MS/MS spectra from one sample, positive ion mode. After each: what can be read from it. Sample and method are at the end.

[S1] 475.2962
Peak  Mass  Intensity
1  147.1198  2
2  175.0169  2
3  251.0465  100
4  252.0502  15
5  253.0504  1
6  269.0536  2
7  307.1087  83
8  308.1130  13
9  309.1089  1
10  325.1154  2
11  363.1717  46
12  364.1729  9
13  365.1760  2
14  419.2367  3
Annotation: Ion C28H44O4P+, likely [M+H]+ of C28H43O4P; structure open. Class: Organic phosphoric acids and derivatives. Elutes at 420 s.
Annotated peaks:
363.1717 C20H28O4P+
251.0465 C12H12O4P+
Candidates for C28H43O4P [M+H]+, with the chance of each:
bis(2,4-ditert-butylphenyl) hydrogen phosphate, CC(C)(C)c1ccc(OP(=O)(O)Oc2ccc(C(C)(C)C)cc2C(C)(C)C)c(C(C)(C)C)c1: 0.30
bis(2,6-ditert-butylphenyl) hydrogen phosphate, CC(C)(C)c1cccc(C(C)(C)C)c1OP(=O)(O)Oc1c(C(C)(C)C)cccc1C(C)(C)C: 0.07
CC(C)(C)CC(C)(C)c1ccc(OP(=O)(O)Oc2ccc(C(C)(C)CC(C)(C)C)cc2)cc1: 0.04
bis(3,5-ditert-butylphenyl) hydrogen phosphate, CC(C)(C)c1cc(OP(=O)(O)Oc2cc(C(C)(C)C)cc(C(C)(C)C)c2)cc(C(C)(C)C)c1: 0.03
something else: 0.56

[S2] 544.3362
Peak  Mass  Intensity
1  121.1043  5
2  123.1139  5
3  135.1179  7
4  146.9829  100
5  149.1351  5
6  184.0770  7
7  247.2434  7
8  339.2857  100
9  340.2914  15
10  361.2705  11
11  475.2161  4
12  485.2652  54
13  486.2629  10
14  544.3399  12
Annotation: Composition C26H52NNaO7P+; not identified further. Class: Glycerophospholipids. Elutes at 367 s.
Annotated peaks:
544.3399 C26H52NNaO7P+ (precursor)
486.2629 C22H42NNaO7P+
485.2652 C23H43NaO7P+
247.2434 C18H31+
184.0770 C12H10NO+
146.9829 C2H5NaO4P+
135.1179 C10H15+

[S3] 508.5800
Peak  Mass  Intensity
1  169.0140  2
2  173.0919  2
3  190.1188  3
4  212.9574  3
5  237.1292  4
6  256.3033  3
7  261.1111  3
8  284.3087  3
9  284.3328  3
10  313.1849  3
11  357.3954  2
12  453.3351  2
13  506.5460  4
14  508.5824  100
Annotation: Tentative composition C35H74N+. Elutes at 456 s.

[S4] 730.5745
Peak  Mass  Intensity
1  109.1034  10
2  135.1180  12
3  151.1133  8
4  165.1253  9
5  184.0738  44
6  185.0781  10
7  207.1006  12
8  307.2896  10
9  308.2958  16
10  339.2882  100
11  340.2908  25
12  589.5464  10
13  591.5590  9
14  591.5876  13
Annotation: Composition C41H81NO7P+; not identified further. A better scan would help confirm this. Elutes at 490 s.

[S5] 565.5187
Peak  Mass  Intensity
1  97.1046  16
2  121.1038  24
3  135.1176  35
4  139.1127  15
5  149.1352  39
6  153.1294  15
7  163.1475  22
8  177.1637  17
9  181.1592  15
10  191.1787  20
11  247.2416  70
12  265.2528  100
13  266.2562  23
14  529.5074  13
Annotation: Composition C36H69O4+; not identified further. Class: Fatty Acyls. A better scan would help confirm this. Elutes at 467 s.
Annotated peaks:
265.2528 C18H33O+
247.2416 C18H31+
181.1592 C12H21O+
177.1637 C13H21+
139.1127 C9H15O+
135.1176 C10H15+

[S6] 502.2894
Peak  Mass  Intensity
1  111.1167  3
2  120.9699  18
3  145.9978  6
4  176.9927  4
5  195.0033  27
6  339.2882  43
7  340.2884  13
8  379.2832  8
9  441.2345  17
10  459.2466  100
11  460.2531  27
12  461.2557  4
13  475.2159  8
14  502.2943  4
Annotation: Composition C23H46NNaO7P+; not identified further. Elutes at 368 s.

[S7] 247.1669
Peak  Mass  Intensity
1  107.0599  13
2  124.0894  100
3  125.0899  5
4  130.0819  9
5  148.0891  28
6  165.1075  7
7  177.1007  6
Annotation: Tentative composition C12H19N6+. A better scan would help confirm this. Much of the strong signal is not assigned to this ion. Elutes at 477 s.

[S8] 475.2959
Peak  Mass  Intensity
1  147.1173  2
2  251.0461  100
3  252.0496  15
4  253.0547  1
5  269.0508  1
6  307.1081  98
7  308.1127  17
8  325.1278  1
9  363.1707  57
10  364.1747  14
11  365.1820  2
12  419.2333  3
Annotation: Tentative composition C28H44O4P+. A better scan would help confirm this. Elutes at 419 s.

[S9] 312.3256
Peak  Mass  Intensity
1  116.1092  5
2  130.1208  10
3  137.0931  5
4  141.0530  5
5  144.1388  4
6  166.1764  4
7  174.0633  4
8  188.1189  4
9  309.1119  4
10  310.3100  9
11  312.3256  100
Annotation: Tentative composition C20H42NO+. Elutes at 490 s.

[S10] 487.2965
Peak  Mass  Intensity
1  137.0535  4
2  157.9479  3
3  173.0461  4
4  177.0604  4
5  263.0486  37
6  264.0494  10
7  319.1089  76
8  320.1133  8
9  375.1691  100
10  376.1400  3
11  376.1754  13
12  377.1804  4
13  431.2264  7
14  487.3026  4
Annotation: Ion C29H44O4P+, likely [M+H]+ of C29H43O4P; structure open. Class: Organic phosphoric acids and derivatives. A better scan would help confirm this. Elutes at 407 s.
Annotated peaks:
487.3026 C29H44O4P+ (precursor)
319.1089 C17H20O4P+
263.0486 C13H12O4P+
Candidates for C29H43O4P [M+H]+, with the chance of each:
CC(C)(C)c1cc2c(c(C(C)(C)C)c1)OP(=O)(O)Oc1c(cc(C(C)(C)C)cc1C(C)(C)C)C2: 0.43
CC(C)(C)c1ccc2c(C(C)(C)C)c1Cc1c(C(C)(C)C)ccc(c1C(C)(C)C)OP(=O)(O)O2: 0.03
COP1(=O)Oc2c(cc(C(C)(C)C)cc2C(C)(C)C)-c2cc(C(C)(C)C)cc(C(C)(C)C)c2O1: 0.03
CC(C)(C)c1cc2c(c(C(C)(C)C)c1)Cc1c(cc(C(C)(C)C)cc1C(C)(C)C)OP(=O)(O)O2: 0.03
something else: 0.48

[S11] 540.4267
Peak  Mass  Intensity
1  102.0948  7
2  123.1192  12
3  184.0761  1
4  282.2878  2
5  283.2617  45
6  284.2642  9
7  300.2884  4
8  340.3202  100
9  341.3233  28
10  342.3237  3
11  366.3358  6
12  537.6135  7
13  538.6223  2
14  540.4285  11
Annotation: Tentative composition C31H58NO6+. A better scan would help confirm this. Elutes at 409 s.

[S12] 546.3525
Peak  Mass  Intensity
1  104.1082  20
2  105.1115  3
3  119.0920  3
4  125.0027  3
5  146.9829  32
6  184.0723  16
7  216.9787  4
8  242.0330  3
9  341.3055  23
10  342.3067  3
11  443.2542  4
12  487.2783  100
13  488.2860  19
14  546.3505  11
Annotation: A weak lead: LPC 18:0, C26H54NO7P, [M+Na]+. Elutes at 395 s.

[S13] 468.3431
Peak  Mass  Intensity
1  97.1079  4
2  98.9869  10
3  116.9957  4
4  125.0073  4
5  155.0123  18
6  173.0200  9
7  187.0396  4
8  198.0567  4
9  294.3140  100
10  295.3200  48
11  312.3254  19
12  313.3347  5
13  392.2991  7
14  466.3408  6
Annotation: Composition C23H51NO6P+; not identified further. A better scan would help confirm this. Elutes at 402 s.

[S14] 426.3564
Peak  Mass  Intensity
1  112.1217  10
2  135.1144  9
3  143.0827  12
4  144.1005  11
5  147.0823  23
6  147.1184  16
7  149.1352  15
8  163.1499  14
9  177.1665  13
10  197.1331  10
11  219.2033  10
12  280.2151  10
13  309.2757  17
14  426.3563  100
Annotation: Low-mass fragments fit 163.1499 C12H19+, 147.1184 C11H15+. Elutes at 394 s.

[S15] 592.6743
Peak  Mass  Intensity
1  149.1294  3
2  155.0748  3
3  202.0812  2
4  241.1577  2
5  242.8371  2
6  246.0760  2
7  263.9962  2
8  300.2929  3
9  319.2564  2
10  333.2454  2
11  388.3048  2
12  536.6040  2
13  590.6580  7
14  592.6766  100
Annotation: Composition C41H86N+; not identified further. A better scan would help confirm this. Elutes at 485 s.

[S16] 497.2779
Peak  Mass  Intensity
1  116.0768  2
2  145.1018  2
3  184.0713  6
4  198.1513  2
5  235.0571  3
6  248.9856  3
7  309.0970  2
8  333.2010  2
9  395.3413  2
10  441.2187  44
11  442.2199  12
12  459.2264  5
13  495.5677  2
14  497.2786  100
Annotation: Tentative composition C24H41N4O5S+. A better scan would help confirm this. Elutes at 422 s.
Annotated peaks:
497.2786 C24H41N4O5S+ (precursor)
441.2187 C20H33N4O5S+
333.2010 C19H29N2OS+
145.1018 C11H13+
Candidates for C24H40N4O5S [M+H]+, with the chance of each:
Cc1c(C)c(S(=O)(=O)NC(N)=NCCCC(N)C(=O)OC(C)(C)C)c(C)c2c1OC(C)(C)CC2: 0.24
Cc1c(C)c(S(=O)(=O)NC(N)=NCCCCNC(=O)OC(C)(C)C)c(C)c2c1OC(C)(C)CC2: 0.15
something else: 0.61

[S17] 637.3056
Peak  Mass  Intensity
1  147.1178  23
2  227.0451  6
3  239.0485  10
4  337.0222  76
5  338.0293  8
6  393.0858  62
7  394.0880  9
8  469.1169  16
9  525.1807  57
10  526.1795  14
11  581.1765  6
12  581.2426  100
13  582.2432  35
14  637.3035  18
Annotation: Tentative composition C33H51O8P2+. Elutes at 454 s.
Annotated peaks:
637.3035 C33H51O8P2+ (precursor)
581.2426 C29H43O8P2+
525.1807 C25H35O8P2+
469.1169 C21H27O8P2+
393.0858 C15H23O8P2+
239.0485 C11H12O4P+
147.1178 C11H15+
Candidates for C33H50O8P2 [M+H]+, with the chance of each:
CC(C)(C)c1ccc(OP2(=O)OCC3(CO2)COP(=O)(Oc2ccc(C(C)(C)C)cc2C(C)(C)C)OC3)c(C(C)(C)C)c1: 0.47
something else: 0.53

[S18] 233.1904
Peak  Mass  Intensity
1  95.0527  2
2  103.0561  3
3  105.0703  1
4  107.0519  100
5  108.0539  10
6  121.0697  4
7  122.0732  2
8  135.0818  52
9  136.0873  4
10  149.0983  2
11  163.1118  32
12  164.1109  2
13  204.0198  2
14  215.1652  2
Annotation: Tentative composition C16H25O+. A better scan would help confirm this. Much of the strong signal is not assigned to this ion. Elutes at 382 s.

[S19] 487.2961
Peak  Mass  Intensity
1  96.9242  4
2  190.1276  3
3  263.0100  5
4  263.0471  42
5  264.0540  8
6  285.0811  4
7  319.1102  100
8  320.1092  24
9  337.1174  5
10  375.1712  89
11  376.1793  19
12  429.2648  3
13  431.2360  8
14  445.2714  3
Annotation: Tentatively CC(C)(C)c1cc2c(c(C(C)(C)C)c1)OP(=O)(O)Oc1c(cc(C(C)(C)C)cc1C(C)(C)C)C2 (C29H43O4P, [M+H]+). Elutes at 409 s.
Annotated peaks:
431.2360 C25H36O4P+
376.1793 C21H29O4P+•
319.1102 C17H20O4P+
263.0471 C13H12O4P+
Candidates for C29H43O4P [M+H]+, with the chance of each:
CC(C)(C)c1cc2c(c(C(C)(C)C)c1)OP(=O)(O)Oc1c(cc(C(C)(C)C)cc1C(C)(C)C)C2: 0.57
something else: 0.43

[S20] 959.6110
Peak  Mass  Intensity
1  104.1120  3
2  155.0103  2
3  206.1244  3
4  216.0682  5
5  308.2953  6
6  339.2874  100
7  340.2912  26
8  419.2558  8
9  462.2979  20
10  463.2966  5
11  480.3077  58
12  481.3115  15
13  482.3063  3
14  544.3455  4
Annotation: Composition C46H93N2O14P2+; not identified further. Elutes at 368 s.

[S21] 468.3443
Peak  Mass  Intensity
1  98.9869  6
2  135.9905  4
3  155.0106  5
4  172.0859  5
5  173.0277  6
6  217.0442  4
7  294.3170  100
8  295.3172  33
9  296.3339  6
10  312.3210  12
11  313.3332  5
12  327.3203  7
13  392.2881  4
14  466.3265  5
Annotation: A weak lead: LPE O-18:0, C23H50NO6P, [M+H]+. A better scan would help confirm this. Elutes at 404 s.
Annotated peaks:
296.3339 C20H42N+
294.3170 C20H40N+
155.0106 C3H8O5P+

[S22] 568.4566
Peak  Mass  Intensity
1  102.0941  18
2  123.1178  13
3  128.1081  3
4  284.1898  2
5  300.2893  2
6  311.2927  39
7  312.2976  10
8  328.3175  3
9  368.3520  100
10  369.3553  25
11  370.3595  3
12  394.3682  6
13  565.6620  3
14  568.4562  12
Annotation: Ion C33H62NO6+, likely [M+H]+ of C33H61NO6; structure open. A better scan would help confirm this. Elutes at 446 s.
Annotated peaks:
568.4562 C33H62NO6+ (precursor)
394.3682 C25H48NO2+
368.3520 C23H46NO2+
123.1178 C9H15+
Candidates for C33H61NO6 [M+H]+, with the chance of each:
CCCCCCCCCCCCCCCCCC(=O)OCCN1C(C)(C)CC(OC(=O)CCC(=O)O)CC1(C)C (in silico): 0.15
something else: 0.85

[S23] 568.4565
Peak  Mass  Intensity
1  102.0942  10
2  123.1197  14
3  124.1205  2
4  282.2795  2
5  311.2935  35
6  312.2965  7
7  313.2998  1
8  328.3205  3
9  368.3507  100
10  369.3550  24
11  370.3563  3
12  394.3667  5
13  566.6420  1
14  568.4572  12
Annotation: Tentative composition C33H62NO6+. A better scan would help confirm this. Elutes at 445 s.

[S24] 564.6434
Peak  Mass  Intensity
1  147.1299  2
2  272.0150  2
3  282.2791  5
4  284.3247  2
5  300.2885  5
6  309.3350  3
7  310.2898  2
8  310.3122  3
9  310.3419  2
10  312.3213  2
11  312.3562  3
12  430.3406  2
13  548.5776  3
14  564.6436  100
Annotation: Tentative composition C39H82N+. A better scan would help confirm this. Elutes at 485 s.

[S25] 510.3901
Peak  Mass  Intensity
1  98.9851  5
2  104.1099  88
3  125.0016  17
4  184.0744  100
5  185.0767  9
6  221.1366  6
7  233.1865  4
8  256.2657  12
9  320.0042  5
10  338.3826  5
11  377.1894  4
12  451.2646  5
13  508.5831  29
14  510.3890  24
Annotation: Ion C26H57NO6P+, likely [M+H]+ of C26H56NO6P; structure open. Class: Glycerophospholipids. A better scan would help confirm this. Elutes at 405 s.
Annotated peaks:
510.3890 C26H57NO6P+ (precursor)
256.2657 C16H34NO+
184.0744 C5H15NO4P+
125.0016 C2H6O4P+
98.9851 H4O4P+
Candidates, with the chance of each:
CCCCCCCCCCCCCCCCCOCC(COP(=O)([O-])OCC[N+](C)(C)C)OC as [M+H]+: 0.04
1-O-Hexadecyl-2-O-ethyl-glycero-3-phosphocholine, CCCCCCCCCCCCCCCCOCC(COP(=O)(O)OCC[N+](C)(C)C)OCC as [M+H]+: 0.04
CCCCCCCCCCCCCCCCCCC(OP(=O)(O)OCC[N+](C)(C)C)C(O)CO as [M+H]+: 0.03
something else: 0.89

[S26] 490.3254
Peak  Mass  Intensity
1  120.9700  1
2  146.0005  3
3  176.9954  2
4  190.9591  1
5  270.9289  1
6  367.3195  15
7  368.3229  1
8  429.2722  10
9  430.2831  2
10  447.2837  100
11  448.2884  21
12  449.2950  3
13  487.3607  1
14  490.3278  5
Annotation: Composition C23H50NNaO6P+; not identified further. A better scan would help confirm this. Elutes at 400 s.

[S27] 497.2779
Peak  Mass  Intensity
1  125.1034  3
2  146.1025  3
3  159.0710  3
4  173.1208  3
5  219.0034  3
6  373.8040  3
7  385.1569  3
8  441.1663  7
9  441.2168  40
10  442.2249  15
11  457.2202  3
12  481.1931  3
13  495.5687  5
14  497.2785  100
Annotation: Tentative composition C24H41N4O5S+. A better scan would help confirm this. Elutes at 423 s.
Annotated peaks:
497.2785 C24H41N4O5S+ (precursor)
442.2249 C20H34N4O5S+•
441.2168 C20H33N4O5S+
385.1569 C16H25N4O5S+
159.0710 C5H11N4S+
Candidates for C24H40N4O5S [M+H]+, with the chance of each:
Cc1c(C)c(S(=O)(=O)NC(N)=NCCCC(N)C(=O)OC(C)(C)C)c(C)c2c1OC(C)(C)CC2: 0.24
Cc1c(C)c(S(=O)(=O)NC(N)=NCCCCNC(=O)OC(C)(C)C)c(C)c2c1OC(C)(C)CC2: 0.15
something else: 0.61

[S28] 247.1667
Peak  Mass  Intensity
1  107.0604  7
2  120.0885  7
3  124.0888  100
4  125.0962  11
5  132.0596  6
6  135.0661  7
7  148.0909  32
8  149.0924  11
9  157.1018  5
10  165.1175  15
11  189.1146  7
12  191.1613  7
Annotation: Tentative composition C12H19N6+. A better scan would help confirm this. Much of the strong signal is not assigned to this ion. Elutes at 475 s.

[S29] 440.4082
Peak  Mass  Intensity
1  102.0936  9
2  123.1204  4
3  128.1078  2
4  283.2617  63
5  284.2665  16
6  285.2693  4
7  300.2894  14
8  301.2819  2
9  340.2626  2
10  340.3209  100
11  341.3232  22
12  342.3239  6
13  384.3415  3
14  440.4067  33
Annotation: Ion C27H54NO3+, likely [M+H]+ of C27H53NO3; structure open. A better scan would help confirm this. Elutes at 403 s.
Annotated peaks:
340.3209 C21H42NO2+
300.2894 C18H38NO2+
Candidates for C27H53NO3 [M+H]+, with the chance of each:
CCCCCCCCCCCCCCCC(=O)OCCN1C(C)(C)CC(O)CC1(C)C (in silico): 0.18
something else: 0.82

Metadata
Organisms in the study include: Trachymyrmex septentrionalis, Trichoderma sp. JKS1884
Acquired on: maXis
Time: day 0
Material: ants
Extract: dichloromethane:methanol 2:1
Treatment: PBS control
Dataset: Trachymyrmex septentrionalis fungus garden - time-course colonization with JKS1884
